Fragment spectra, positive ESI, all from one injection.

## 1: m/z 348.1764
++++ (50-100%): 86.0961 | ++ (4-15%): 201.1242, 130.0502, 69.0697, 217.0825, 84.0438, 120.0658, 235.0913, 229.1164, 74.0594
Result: [M+H]+ of C14H25N3O7; a weak lead is Ile-Asp-Thr, CCC(C)C(N)C(=O)NC(CC(=O)O)C(=O)NC(C(=O)O)C(C)O or something close to it. Likely class: Polypeptides. Retention time: 5.3 min.
Ranked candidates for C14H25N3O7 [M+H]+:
35% Ile-Asp-Thr, CCC(C)C(N)C(=O)NC(CC(=O)O)C(=O)NC(C(=O)O)C(C)O
5% Leu-Asp-Thr, CC(C)CC(N)C(=O)NC(CC(=O)O)C(=O)NC(C(=O)O)C(C)O
60% other
Peak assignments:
69.0697: C5H9+
74.0594: C3H8NO+
84.0438: C4H6NO+
86.0961: C5H12N+
120.0658: C4H10NO3+
130.0502: C5H8NO3+
201.1242: C9H17N2O3+
217.0825: C8H13N2O5+

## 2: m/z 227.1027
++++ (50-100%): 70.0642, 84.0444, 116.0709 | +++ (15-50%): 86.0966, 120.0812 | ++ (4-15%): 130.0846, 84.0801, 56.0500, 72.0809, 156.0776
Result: Likely formula C10H14N2O4 ([M+H]+, ion C10H15N2O4+). Retention time: 5.4 min.
Peak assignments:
56.0500: C3H6N+
72.0809: C4H10N+
84.0444: C4H6NO+
84.0801: C5H10N+
86.0966: C5H12N+
116.0709: C5H10NO2+
120.0812: C8H10N+

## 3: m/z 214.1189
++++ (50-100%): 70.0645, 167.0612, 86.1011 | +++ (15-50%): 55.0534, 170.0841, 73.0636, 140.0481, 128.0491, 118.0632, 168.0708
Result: No formula scored well. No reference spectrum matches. Retention time: 7.8 min.

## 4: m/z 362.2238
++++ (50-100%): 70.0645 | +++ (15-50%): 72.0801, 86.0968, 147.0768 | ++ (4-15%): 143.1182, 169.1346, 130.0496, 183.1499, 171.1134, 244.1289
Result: Fragments with one fitting formula: 171.1134 C8H15N2O2+, 147.0768 C5H11N2O3+, 143.1182 C7H15N2O+, 130.0496 C5H8NO3+, 86.0968 C5H12N+. Possible markers: 86.0968 (leucine or isoleucine immonium). No formula scored well. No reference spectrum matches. Retention time: 8.5 min.

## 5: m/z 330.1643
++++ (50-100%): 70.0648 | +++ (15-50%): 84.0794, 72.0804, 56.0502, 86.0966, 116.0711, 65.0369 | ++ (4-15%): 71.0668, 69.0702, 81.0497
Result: Fragments with one fitting formula: 116.0711 C5H10NO2+, 86.0966 C5H12N+, 72.0804 C4H10N+, 70.0648 C4H8N+, 69.0702 C5H9+. Possible markers: 86.0966 (leucine or isoleucine immonium), 70.0648 (proline immonium). No formula scored well. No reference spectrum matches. Retention time: 9.8 min.

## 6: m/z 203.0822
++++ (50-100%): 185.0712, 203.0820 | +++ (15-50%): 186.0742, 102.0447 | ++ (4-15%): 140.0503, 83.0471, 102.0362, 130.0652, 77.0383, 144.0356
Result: Likely Vasicinone, O=c1c2ccccc2nc2n1CCC2O (C11H10N2O2, [M+H]+). Retention time: 10.0 min.
Ranked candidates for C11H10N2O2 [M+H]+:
71% Vasicinone, O=c1c2ccccc2nc2n1CCC2O
29% other
Peak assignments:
77.0383: C6H5+ phenyl
130.0652: C9H8N+ (loss of C2H3NO2)
140.0503: C10H6N+ (loss of CH5NO2)
185.0712: C11H9N2O+ (loss of H2O)
203.0820: precursor

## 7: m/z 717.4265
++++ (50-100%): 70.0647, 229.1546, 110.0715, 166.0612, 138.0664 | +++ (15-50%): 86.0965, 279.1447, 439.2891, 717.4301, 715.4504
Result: Best ion formula, uncertain: C35H57N8O8+. A better scan would help confirm this. Retention time: 10.4 min.
Peak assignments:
70.0647: C4H8N+
86.0965: C5H12N+
110.0715: C5H8N3+
138.0664: C6H8N3O+
166.0612: C7H8N3O2+
229.1546: C11H21N2O3+
717.4301: precursor

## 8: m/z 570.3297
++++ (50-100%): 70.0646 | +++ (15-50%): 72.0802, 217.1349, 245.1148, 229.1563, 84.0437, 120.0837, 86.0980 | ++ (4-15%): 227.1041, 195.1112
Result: Best ion formula, uncertain: C29H48NO10+. This spectrum alone may not be enough to confirm it. Retention time: 10.4 min.

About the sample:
Organism or sample type: Pseudomonas aeruginosa
MS platform: timsTOF Pro
Preparation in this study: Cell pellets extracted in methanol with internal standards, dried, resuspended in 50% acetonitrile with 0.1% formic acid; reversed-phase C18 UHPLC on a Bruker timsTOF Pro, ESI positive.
Run details: medium: LB medium; time: grown to OD600 about 2; strain: isolate CH2706; extract: methanol; method: reversed-phase C18 LC-MS, ESI positive, timsTOF Pro; material: bacterial cell pellet
Dataset: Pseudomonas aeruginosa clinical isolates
